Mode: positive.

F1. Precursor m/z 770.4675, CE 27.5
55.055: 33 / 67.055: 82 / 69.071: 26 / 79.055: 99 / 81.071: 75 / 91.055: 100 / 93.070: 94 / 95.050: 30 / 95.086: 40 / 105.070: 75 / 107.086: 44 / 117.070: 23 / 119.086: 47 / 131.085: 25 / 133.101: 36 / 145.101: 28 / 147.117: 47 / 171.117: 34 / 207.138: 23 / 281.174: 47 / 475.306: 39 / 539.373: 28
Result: Small ions: 171.117 C13H15+, 147.117 C11H15+, 145.101 C11H13+, 133.101 C10H13+, 131.085 C10H11+, 119.086 C9H11+, 117.070 C9H9+, 107.086 C8H11+, 105.070 C8H9+, 95.086 C7H11+, 95.050 C6H7O+, 93.070 C7H9+, 91.055 C7H7+. Commonly read as 91.055 (benzyl or tropylium), though other structures fit.

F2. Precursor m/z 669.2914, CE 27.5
67.055: 2 (C5H7+) / 79.055: 2 (C6H7+) / 91.055: 2 (C7H7+) / 137.060: 2 (C8H9O2+) / 391.193: 2 (C26H23N4+) / 405.168: 3 (C23H23N3O4+•) / 407.225: 4 / 419.185: 5 (C26H27O5+) / 420.196: 2 (C29H26NO2+) / 421.203: 5 (C27H25N4O+) / 433.208: 4 (C21H29N4O6+) / 434.211: 4 (C30H28NO2+) / 435.220: 9 (C30H29NO2+•) / 449.195: 5 / 462.205: 4 / 463.213: 4 / 475.215: 2 / 521.260: 8 / 549.250: 22 / 581.281: 3 / 609.272: 14 (C35H37N4O6+ (C2H4O2 lost)) / 669.292: 100 (C37H41N4O8+ precursor)
Result: Ion formula probably C37H41N4O8+. (p = 0.70).

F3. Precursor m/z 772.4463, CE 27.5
55.055: 42 (C4H7+) / 67.055: 79 (C5H7+) / 79.055: 84 (C6H7+) / 81.034: 30 (C5H5O+) / 81.070: 79 (C6H9+) / 91.055: 87 (C7H7+) / 93.070: 100 (C7H9+) / 95.086: 43 (C7H11+) / 105.070: 79 (C8H9+) / 107.086: 49 (C8H11+) / 117.070: 32 (C9H9+) / 119.086: 64 (C9H11+) / 131.086: 35 (C10H11+) / 133.101: 45 (C10H13+) / 135.117: 30 (C10H15+) / 145.101: 41 (C11H13+) / 147.117: 33 (C11H15+) / 163.112: 39 (C11H15O+) / 259.206: 40 (C18H27O+) / 283.154: 80 (C15H23O5+) / 477.283: 43 / 541.351: 35
Result: Likely formula C39H62O14 ([M+NH4]+, ion C39H66NO14+). (p = 0.80).

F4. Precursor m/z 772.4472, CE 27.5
55.055: 32 (C4H7+) / 67.055: 58 (C5H7+) / 69.071: 30 (C5H9+) / 79.055: 62 (C6H7+) / 81.070: 64 (C6H9+) / 91.055: 47 (C7H7+) / 93.070: 76 (C7H9+) / 95.086: 48 (C7H11+) / 105.070: 35 (C8H9+) / 107.086: 58 (C8H11+) / 117.070: 25 (C9H9+) / 119.086: 30 (C9H11+) / 135.117: 48 (C10H15+) / 145.101: 48 (C11H13+) / 163.112: 65 (C11H15O+) / 227.128: 93 (C12H19O4+) / 275.200: 41 (C18H27O2+) / 283.154: 100 (C15H23O5+) / 349.237: 43 (C21H33O4+) / 463.269: 24 (C26H39O7+) / 477.285: 71 (C27H41O7+) / 557.347: 63
Result: Likely formula C39H62O14 ([M+NH4]+, ion C39H66NO14+). (p = 0.82).

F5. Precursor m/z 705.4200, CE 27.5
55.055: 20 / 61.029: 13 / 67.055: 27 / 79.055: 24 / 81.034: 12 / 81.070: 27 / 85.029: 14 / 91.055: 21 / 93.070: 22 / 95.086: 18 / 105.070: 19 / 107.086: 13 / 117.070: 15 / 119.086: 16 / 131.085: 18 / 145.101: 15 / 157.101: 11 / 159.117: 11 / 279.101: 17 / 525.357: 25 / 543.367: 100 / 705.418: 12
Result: Mass differences fit C6H10O5 to 543.367, C6H12O6 to 525.357. Small ions: 159.117 C12H15+, 157.101 C12H13+, 145.101 C11H13+, 131.085 C10H11+, 119.086 C9H11+, 117.070 C9H9+, 107.086 C8H11+, 105.070 C8H9+, 95.086 C7H11+, 93.070 C7H9+, 91.055 C7H7+, 85.029 C4H5O2+. Commonly read as 91.055 (benzyl or tropylium), though other structures fit. Tentative formulas, best first: C39H61O11+ 0.46.

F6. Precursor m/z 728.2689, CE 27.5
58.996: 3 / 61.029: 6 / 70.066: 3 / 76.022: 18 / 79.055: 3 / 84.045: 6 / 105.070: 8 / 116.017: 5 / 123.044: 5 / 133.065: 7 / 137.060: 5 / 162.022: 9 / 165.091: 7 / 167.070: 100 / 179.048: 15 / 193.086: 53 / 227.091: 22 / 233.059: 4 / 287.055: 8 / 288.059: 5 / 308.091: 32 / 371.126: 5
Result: Small ions: 105.070 C8H9+. Tentative formulas, best first: C32H46N3O14S+ 0.16.

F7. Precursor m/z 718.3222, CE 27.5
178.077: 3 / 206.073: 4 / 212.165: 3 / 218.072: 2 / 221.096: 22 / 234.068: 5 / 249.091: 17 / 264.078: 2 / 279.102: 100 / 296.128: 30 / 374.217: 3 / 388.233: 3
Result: Tentative formulas, best first: C40H48NO11+ 0.60. The first would be C40H47NO11 as [M+H]+. If C40H48NO11+: fragments: 296.128 C18H18NO3+, 279.102 C18H15O3+, 249.091 C17H13O2+, 221.096 C16H13O+.

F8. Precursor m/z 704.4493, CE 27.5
60.082: 6 (C3H10N+) / 71.074: 3 / 86.097: 33 (C5H12N+) / 98.985: 3 / 104.107: 3 / 125.000: 21 (C2H6O4P+) / 184.073: 100 (C5H15NO4P+) / 704.449: 11 (C36H67NO10P+ precursor)
Result: A weak lead: PC 28:3;O2, C36H66NO10P, [M+H]+. (p = 0.66).

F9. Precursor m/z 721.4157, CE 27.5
55.055: 44 (C4H7+) / 67.055: 88 (C5H7+) / 69.034: 33 (C4H5O+) / 69.071: 38 (C5H9+) / 79.055: 72 (C6H7+) / 81.034: 100 (C5H5O+) / 81.071: 96 (C6H9+) / 91.055: 82 (C7H7+) / 93.070: 64 (C7H9+) / 95.050: 36 (C6H7O+) / 95.086: 48 (C7H11+) / 97.065: 43 (C6H9O+) / 105.070: 72 (C8H9+) / 107.086: 41 (C8H11+) / 119.086: 55 (C9H11+) / 131.086: 38 (C10H11+) / 133.101: 42 (C10H13+) / 145.101: 31 (C11H13+) / 275.201: 88 (C18H27O2+) / 349.238: 40 (C21H33O4+) / 541.353: 43 (C33H49O6+ (C6H12O6 lost)) / 559.364: 37 (C33H51O7+ (C6H10O5 lost))
Result: Likely formula C39H60O12 ([M+H]+, ion C39H61O12+). (p = 0.75).

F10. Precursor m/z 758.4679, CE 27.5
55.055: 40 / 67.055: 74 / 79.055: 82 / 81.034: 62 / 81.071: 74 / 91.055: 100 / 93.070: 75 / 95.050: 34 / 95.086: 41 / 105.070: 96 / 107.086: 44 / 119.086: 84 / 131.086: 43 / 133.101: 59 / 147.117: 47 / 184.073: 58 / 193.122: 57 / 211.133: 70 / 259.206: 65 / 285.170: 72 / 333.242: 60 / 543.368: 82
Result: Small ions: 147.117 C11H15+, 133.101 C10H13+, 131.086 C10H11+, 119.086 C9H11+, 107.086 C8H11+, 105.070 C8H9+, 95.086 C7H11+, 95.050 C6H7O+, 93.070 C7H9+, 91.055 C7H7+. Commonly read as 91.055 (benzyl or tropylium), though other structures fit.

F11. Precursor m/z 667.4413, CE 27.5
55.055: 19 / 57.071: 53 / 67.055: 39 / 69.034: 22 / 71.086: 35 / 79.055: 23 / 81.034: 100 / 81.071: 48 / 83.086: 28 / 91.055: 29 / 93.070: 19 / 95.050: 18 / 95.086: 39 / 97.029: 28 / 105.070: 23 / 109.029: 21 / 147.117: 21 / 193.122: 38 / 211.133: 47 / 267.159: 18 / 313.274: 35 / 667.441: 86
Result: Small ions: 147.117 C11H15+, 109.029 C6H5O2+, 105.070 C8H9+, 97.029 C5H5O2+, 95.086 C7H11+, 95.050 C6H7O+, 93.070 C7H9+, 91.055 C7H7+. Commonly read as 91.055 (benzyl or tropylium), though other structures fit.

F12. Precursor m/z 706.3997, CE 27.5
55.055: 17 (C4H7+) / 67.055: 42 (C5H7+) / 79.055: 30 (C6H7+) / 81.034: 51 (C5H5O+) / 81.071: 32 (C6H9+) / 83.050: 18 (C5H7O+) / 83.086: 17 (C6H11+) / 91.055: 41 (C7H7+) / 93.070: 26 (C7H9+) / 95.050: 22 (C6H7O+) / 105.070: 26 (C8H9+) / 107.050: 13 (C7H7O+) / 109.101: 15 (C8H13+) / 119.086: 15 (C9H11+) / 129.070: 12 (C10H9+) / 131.086: 15 (C10H11+) / 133.101: 22 (C10H13+) / 193.123: 19 (C12H17O2+) / 267.159: 83 (C15H23O4+) / 283.154: 22 (C15H23O5+) / 459.274: 100 / 509.276: 21
Result: Likely formula C34H56O14 ([M+NH4]+, ion C34H60NO14+). (p = 0.76).

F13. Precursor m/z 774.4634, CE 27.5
55.055: 34 (C4H7+) / 67.055: 82 (C5H7+) / 69.071: 35 (C5H9+) / 79.055: 79 (C6H7+) / 81.034: 67 (C5H5O+) / 81.071: 94 (C6H9+) / 85.029: 34 (C4H5O2+) / 91.055: 100 (C7H7+) / 93.070: 76 (C7H9+) / 95.050: 40 (C6H7O+) / 95.086: 38 (C7H11+) / 105.070: 81 (C8H9+) / 107.086: 39 (C8H11+) / 119.086: 62 (C9H11+) / 131.086: 37 (C10H11+) / 133.101: 52 (C10H13+) / 147.117: 44 (C11H15+) / 193.122: 59 (C12H17O2+) / 211.133: 59 (C12H19O3+) / 259.206: 45 (C18H27O+) / 285.170: 48 (C15H25O5+) / 543.369: 36
Result: Likely formula C39H64O14 ([M+NH4]+, ion C39H68NO14+). (p = 0.81).

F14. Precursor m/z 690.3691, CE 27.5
55.055: 16 (C4H7+) / 57.034: 12 (C3H5O+) / 67.055: 18 (C5H7+) / 79.055: 24 (C6H7+) / 81.034: 43 (C5H5O+) / 81.071: 25 (C6H9+) / 83.050: 17 (C5H7O+) / 83.086: 22 (C6H11+) / 85.029: 20 (C4H5O2+) / 91.055: 24 (C7H7+) / 93.070: 22 (C7H9+) / 95.050: 19 (C6H7O+) / 105.070: 16 (C8H9+) / 107.086: 12 (C8H11+) / 119.086: 14 (C9H11+) / 163.112: 17 (C11H15O+) / 193.122: 25 (C12H17O2+) / 211.133: 40 (C12H19O3+) / 283.154: 60 (C15H23O5+) / 285.170: 35 (C15H25O5+) / 475.269: 15 / 493.279: 100 (C27H41O8+ (C6H15NO6 lost))
Result: A weak lead: MGDG 24:5;O4, C33H52O14, [M+NH4]+. (p = 0.52).

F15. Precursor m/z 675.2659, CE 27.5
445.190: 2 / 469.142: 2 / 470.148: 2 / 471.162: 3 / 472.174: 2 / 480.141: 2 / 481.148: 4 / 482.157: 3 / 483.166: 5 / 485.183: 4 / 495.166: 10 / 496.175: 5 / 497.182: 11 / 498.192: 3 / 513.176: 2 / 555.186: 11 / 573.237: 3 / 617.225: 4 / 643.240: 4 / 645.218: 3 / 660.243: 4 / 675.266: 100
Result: Mass differences fit CH4O to 643.240.

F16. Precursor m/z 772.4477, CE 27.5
55.055: 28 (C4H7+) / 67.055: 53 (C5H7+) / 69.071: 22 (C5H9+) / 79.055: 52 (C6H7+) / 81.034: 23 (C5H5O+) / 81.071: 61 (C6H9+) / 83.050: 19 (C5H7O+) / 83.086: 21 (C6H11+) / 91.055: 41 (C7H7+) / 93.070: 57 (C7H9+) / 95.050: 19 (C6H7O+) / 95.086: 28 (C7H11+) / 105.070: 31 (C8H9+) / 107.086: 33 (C8H11+) / 119.086: 22 (C9H11+) / 135.117: 21 (C10H15+) / 145.101: 22 (C11H13+) / 163.112: 27 (C11H15O+) / 269.175: 26 (C15H25O4+) / 283.154: 75 (C15H23O5+) / 477.285: 100 (C27H41O7+) / 557.349: 19
Result: Likely formula C39H62O14 ([M+NH4]+, ion C39H66NO14+). (p = 0.82).

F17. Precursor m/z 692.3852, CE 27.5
67.055: 30 (C5H7+) / 79.055: 31 (C6H7+) / 81.034: 90 (C5H5O+) / 81.071: 33 (C6H9+) / 83.050: 21 (C5H7O+) / 83.086: 34 (C6H11+) / 85.029: 30 (C4H5O2+) / 91.055: 38 (C7H7+) / 93.070: 22 (C7H9+) / 95.050: 35 (C6H7O+) / 105.070: 28 (C8H9+) / 119.086: 28 (C9H11+) / 147.117: 21 (C11H15+) / 157.101: 20 (C12H13+) / 175.112: 20 (C12H15O+) / 193.122: 63 (C12H17O2+) / 211.133: 87 (C12H19O3+) / 267.159: 50 (C15H23O4+) / 285.169: 78 (C15H25O5+) / 459.274: 37 / 477.284: 36 / 495.295: 100 (C27H43O8+ (C6H15NO6 lost))
Result: A weak lead: MGDG 24:4;O4, C33H54O14, [M+NH4]+. (p = 0.56).

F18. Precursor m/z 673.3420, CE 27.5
55.055: 37 (C4H7+) / 57.034: 29 (C3H5O+) / 61.029: 32 (C2H5O2+) / 67.055: 69 (C5H7+) / 69.034: 57 (C4H5O+) / 79.055: 66 (C6H7+) / 81.034: 71 (C5H5O+) / 81.071: 81 (C6H9+) / 85.029: 62 (C4H5O2+) / 91.055: 56 (C7H7+) / 93.070: 60 (C7H9+) / 95.086: 37 (C7H11+) / 97.029: 70 (C5H5O2+) / 105.070: 52 (C8H9+) / 107.086: 36 (C8H11+) / 119.086: 40 (C9H11+) / 127.039: 42 (C6H7O3+) / 133.101: 34 (C10H13+) / 147.117: 29 (C11H15+) / 269.175: 36 (C15H25O4+) / 275.200: 75 (C18H27O2+) / 349.237: 100 (C21H33O4+)
Result: Ion formula probably C33H53O14+. (p = 0.81).

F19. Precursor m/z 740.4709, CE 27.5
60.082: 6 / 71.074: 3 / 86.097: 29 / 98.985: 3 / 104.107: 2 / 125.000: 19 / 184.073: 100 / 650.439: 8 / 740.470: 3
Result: Tentative formulas, best first: C36H71NO12P+ 0.52; C41H67NNaO9+ 0.23. If C36H71NO12P+: peaks explained: 650.439 C33H65NO9P+, 184.073 C5H15NO4P+, 125.000 C2H6O4P+, 86.097 C5H12N+, 60.082 C3H10N+.

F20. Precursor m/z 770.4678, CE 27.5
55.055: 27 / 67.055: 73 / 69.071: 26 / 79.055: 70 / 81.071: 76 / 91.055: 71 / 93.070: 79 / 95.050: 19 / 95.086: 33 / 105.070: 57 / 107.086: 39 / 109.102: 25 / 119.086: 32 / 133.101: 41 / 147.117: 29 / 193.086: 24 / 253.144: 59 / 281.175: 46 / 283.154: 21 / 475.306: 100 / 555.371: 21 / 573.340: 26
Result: Small ions: 147.117 C11H15+, 133.101 C10H13+, 119.086 C9H11+, 109.102 C8H13+, 107.086 C8H11+, 105.070 C8H9+, 95.086 C7H11+, 95.050 C6H7O+, 93.070 C7H9+, 91.055 C7H7+. Commonly read as 91.055 (benzyl or tropylium), though other structures fit.

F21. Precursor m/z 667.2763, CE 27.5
377.176: 7 / 391.191: 10 (C25H27O4+) / 392.197: 6 (C23H26N3O3+) / 407.222: 9 (C26H31O4+) / 419.185: 5 (C26H27O5+) / 434.209: 6 / 435.220: 10 / 451.212: 8 / 459.177: 5 (C23H27N2O8+) / 479.207: 33 / 493.225: 8 (C30H29N4O3+ (C7H10O5 lost)) / 501.191: 7 / 505.183: 9 / 515.206: 6 (C31H31O7+ (C6H8N4O lost)) / 517.224: 76 / 549.250: 69 / 575.230: 9 (C34H31N4O5+ (C3H8O3 lost)) / 593.239: 16 (C34H33N4O6+ (C3H6O2 lost)) / 607.254: 8 / 608.263: 13 (C35H36N4O6+•) / 635.250: 100 (C36H35N4O7+ (CH4O lost)) / 667.272: 45 (C37H39N4O8+ precursor)
Result: Likely formula C37H38N4O8 ([M+H]+, ion C37H39N4O8+). Class: Tetrapyrroles and derivatives. (p = 0.89).

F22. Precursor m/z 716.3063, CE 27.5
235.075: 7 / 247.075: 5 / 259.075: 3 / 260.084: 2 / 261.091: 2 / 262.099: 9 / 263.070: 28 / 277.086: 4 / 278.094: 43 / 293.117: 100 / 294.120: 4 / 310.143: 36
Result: Tentative formulas, best first: C40H46NO11+ 0.60. The first would be C40H45NO11 as [M+H]+. If C40H46NO11+: peaks explained: 310.143 C19H20NO3+, 293.117 C19H17O3+, 277.086 C18H13O3+, 263.070 C17H11O3+, 247.075 C17H11O2+, 235.075 C16H11O2+.

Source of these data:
Organism listed for the study: Liriodendron chinense
Instrument: Q Exactive
Dataset: Reference metabolome of Liriodendron chinense, several tissues, redundant spectra removed
